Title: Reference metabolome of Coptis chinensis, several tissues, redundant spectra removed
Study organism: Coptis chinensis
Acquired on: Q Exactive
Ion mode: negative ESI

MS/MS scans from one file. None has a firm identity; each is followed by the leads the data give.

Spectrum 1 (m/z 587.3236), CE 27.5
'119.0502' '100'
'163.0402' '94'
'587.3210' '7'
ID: Tentative formulas, best first: C34H43N4O5-, score 0.23.

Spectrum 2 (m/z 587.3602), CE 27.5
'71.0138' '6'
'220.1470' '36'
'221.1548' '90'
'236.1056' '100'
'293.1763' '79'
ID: Best ion formula, uncertain: C34H51O8-. Confidence 0.64.
Peak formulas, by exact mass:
- 71.0138 C3H3O2-
- 220.1470 C14H20O2-•
- 221.1548 C14H21O2-
- 236.1056 C13H16O4-•
- 293.1763 C17H25O4-

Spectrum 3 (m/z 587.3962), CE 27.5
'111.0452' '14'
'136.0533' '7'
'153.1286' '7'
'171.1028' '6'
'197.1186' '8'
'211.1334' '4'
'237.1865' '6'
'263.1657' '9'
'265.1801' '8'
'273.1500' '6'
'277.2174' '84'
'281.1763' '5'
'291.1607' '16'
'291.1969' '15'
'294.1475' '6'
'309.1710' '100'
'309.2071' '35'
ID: Best ion formula, uncertain: C35H55O7-. Confidence 0.63.
Peak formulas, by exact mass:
- 111.0452 C6H7O2-
- 153.1286 C10H17O-
- 171.1028 C9H15O3-
- 197.1186 C11H17O3-
- 211.1334 C12H19O3-
- 237.1865 C15H25O2-
- 263.1657 C16H23O3-
- 265.1801 C16H25O3-
- 273.1500 C17H21O3-
- 277.2174 C18H29O2-
- 281.1763 C16H25O4-
- 291.1607 C17H23O4-
- 291.1969 C18H27O3-
- 309.1710 C17H25O5-
- 309.2071 C18H29O4-

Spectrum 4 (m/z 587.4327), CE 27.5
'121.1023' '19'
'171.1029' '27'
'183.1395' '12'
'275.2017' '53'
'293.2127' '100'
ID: The ion at 293.2127 would be the monomer if this is a proton-bound dimer. Tentative formulas, best first: C36H59O6-, score 0.74. The first would be C36H60O6 as [M-H]-. Under C36H59O6-: main product ions: 293.2127 C18H29O3-, 275.2017 C18H27O2-, 183.1395 C11H19O2-, 171.1029 C9H15O3-, 121.1023 C9H13-.

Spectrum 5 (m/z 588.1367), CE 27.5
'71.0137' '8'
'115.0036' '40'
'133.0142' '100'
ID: Tentative formulas, best first: C27H26NO14-, score 0.79. The first would be C27H27NO14 as [M-H]-. Under C27H26NO14-: main product ions: 133.0142 C4H5O5-, 115.0036 C4H3O4-, 71.0137 C3H3O2-.

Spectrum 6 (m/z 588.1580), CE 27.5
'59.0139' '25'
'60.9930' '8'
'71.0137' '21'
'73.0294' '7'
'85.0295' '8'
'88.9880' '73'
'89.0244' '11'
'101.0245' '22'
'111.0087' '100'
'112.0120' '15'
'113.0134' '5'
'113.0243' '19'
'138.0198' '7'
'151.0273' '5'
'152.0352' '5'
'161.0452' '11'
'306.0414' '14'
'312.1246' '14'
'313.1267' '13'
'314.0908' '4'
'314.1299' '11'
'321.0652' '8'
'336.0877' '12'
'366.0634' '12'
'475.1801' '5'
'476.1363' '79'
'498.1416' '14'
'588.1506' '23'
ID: Small ions: 113.0243 C5H5O3-, 111.0087 C5H3O3-, 101.0245 C4H5O3-, 89.0244 C3H5O3-, 85.0295 C4H5O2-, 73.0294 C3H5O2-, 71.0137 C3H3O2-, 59.0139 C2H3O2-. Commonly read as 113.0243 (hexuronic acid or hexose fragment), though other structures fit.

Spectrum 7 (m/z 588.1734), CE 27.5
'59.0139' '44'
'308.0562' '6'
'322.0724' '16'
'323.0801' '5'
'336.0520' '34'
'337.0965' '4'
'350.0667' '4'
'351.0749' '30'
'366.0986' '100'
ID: Tentative formulas, best first: C28H30NO13-, score 0.59. The first would be C28H31NO13 as [M-H]-. Under C28H30NO13-: peaks explained: 366.0986 C20H16NO6-, 336.0520 C18H10NO6-, 322.0724 C18H12NO5-, 308.0562 C17H10NO5-, 59.0139 C2H3O2-.

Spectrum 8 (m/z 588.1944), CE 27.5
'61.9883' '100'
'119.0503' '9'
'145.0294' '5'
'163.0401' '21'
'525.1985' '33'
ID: Tentative formulas, best first: C25H34NO15-, score 0.78. Under C25H34NO15-: main product ions: 163.0401 C9H7O3-, 145.0294 C9H5O2-, 119.0503 C8H7O-.

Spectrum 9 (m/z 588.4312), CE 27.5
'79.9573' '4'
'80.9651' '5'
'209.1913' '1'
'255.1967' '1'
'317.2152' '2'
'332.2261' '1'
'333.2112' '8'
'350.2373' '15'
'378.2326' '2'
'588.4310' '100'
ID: Likely formula C32H63NO6S ([M-H]-, ion C32H62NO6S-). Class: Fatty Acyls. Confidence 0.99.
Structure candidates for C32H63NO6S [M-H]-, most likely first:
- CC(C)CCCCCCCCCCCC(O)C(CS(=O)(=O)O)NC(=O)C(=O)CCCCCCCCCCC(C)C 0.30
- CCCCCC=CCCCCCCC(O)C(=O)NC(CS(=O)(=O)O)C(O)CCCCCCCCCCCCCC 0.26
- something else 0.44
Peak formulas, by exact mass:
- 80.9651 HO3S-
- 209.1913 C14H25O-
- 255.1967 C15H27O3-
- 317.2152 C17H33O3S-
- 332.2261 C17H34NO3S-
- 333.2112 C17H33O4S-
- 350.2373 C17H36NO4S-
- 378.2326 C18H36NO5S-
- 588.4310 C32H62NO6S- precursor

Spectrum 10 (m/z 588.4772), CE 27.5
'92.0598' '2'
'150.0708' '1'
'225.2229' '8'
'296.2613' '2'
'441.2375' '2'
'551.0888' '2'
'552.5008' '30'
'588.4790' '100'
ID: Best ion formula, uncertain: C34H67ClNO4-. Class: Sphingolipids. Confidence 0.60.
Peak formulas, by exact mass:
- 225.2229 C15H29O-
- 552.5008 C34H66NO4-
- 588.4790 C34H67ClNO4- precursor

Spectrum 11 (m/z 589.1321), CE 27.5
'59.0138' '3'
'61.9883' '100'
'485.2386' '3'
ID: Tentative formulas, best first: C26H25N2O14-, score 0.29.

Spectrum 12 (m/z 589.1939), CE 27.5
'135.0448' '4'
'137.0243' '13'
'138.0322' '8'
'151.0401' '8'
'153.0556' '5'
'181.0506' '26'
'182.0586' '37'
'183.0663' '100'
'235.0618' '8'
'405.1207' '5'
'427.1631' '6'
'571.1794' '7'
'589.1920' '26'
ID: Small ions: 153.0556 C8H9O3-. Tentative formulas, best first: C30H29N4O9-, score 0.28.

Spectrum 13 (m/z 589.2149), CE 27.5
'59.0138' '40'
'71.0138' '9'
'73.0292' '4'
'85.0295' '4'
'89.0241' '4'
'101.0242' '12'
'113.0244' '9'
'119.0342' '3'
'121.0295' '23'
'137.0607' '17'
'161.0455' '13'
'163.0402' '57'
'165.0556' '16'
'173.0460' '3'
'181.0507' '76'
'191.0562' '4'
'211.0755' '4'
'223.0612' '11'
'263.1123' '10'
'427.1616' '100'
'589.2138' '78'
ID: Precursor loses C6H10O5 to 427.1616. Tentative formulas, best first: C26H37O15-, score 0.82. Under C26H37O15-: main product ions: 427.1616 C20H27O10-, 223.0612 C11H11O5-, 181.0507 C9H9O4-, 165.0556 C9H9O3-, 163.0402 C9H7O3-, 161.0455 C6H9O5-, 137.0607 C8H9O2-, 121.0295 C7H5O2-, 113.0244 C5H5O3-, 101.0242 C4H5O3-, 89.0241 C3H5O3-, 73.0292 C3H5O2-, 71.0138 C3H3O2-, 59.0138 C2H3O2-.

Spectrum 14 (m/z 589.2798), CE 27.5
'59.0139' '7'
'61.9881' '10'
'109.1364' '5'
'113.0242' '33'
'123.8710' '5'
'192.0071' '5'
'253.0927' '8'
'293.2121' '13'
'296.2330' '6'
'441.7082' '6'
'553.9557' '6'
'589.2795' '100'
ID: Small ions: 113.0242 C5H5O3-, 59.0139 C2H3O2-. Commonly read as 113.0242 (hexuronic acid or hexose fragment), though other structures fit.

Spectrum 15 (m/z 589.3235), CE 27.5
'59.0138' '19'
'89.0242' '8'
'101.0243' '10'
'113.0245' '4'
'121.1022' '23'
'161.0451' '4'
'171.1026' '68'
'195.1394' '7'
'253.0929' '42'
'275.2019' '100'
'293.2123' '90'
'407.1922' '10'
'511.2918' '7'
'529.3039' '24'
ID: A weak lead: MGMG 19:3;O, C28H48O10, [M+HCOO]-. Confidence 0.51.
Peak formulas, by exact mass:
- 59.0138 C2H3O2-
- 89.0242 C3H5O3-
- 101.0243 C4H5O3-
- 113.0245 C5H5O3-
- 121.1022 C9H13-
- 171.1026 C9H15O3-
- 195.1394 C12H19O2-
- 253.0929 C9H17O8-
- 275.2019 C18H27O2-
- 293.2123 C18H29O3-
- 407.1922 C18H31O10-
- 511.2918 C27H43O9-
- 529.3039 C27H45O10-

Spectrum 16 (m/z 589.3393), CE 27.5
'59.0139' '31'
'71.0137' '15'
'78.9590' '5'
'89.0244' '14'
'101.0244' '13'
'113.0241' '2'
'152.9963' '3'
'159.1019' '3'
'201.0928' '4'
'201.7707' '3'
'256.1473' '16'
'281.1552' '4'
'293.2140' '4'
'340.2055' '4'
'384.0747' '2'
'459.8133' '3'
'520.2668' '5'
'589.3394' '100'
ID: Small ions: 113.0241 C5H5O3-, 101.0244 C4H5O3-, 89.0244 C3H5O3-, 71.0137 C3H3O2-, 59.0139 C2H3O2-. Commonly read as 89.0244 (lactate), though other structures fit.

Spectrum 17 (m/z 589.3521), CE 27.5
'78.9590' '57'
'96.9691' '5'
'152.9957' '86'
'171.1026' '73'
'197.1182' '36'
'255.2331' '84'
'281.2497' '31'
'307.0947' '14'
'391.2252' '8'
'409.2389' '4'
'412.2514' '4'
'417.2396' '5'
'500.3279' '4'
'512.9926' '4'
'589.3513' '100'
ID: A weak lead: PA 27:2;O, C30H55O9P, [M-H]-. Confidence 0.91.
Peak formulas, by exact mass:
- 78.9590 O3P-
- 96.9691 H2O4P-
- 152.9957 C3H6O5P-
- 171.1026 C9H15O3-
- 197.1182 C11H17O3-
- 255.2331 C16H31O2-
- 281.2497 C18H33O2-
- 307.0947 C12H20O7P-
- 391.2252 C19H36O6P-
- 589.3513 C30H54O9P- precursor

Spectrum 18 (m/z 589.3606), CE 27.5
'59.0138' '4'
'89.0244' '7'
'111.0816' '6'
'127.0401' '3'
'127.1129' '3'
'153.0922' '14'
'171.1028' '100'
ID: Tentative formulas, best first: C30H53O11-, score 0.55; C31H49N4O7-, score 0.21. Under C30H53O11-: peaks explained: 171.1028 C9H15O3-, 153.0922 C9H13O2-, 111.0816 C7H11O-, 89.0244 C3H5O3-.

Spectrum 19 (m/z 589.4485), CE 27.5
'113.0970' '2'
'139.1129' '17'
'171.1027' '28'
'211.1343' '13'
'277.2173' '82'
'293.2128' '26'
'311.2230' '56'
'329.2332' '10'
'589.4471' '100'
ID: Best ion formula, uncertain: C36H61O6-. Confidence 0.75.
Peak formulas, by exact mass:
- 139.1129 C9H15O-
- 171.1027 C9H15O3-
- 211.1343 C12H19O3-
- 277.2173 C18H29O2-
- 293.2128 C18H29O3-
- 311.2230 C18H31O4-
- 329.2332 C18H33O5-
- 589.4471 C36H61O6- precursor
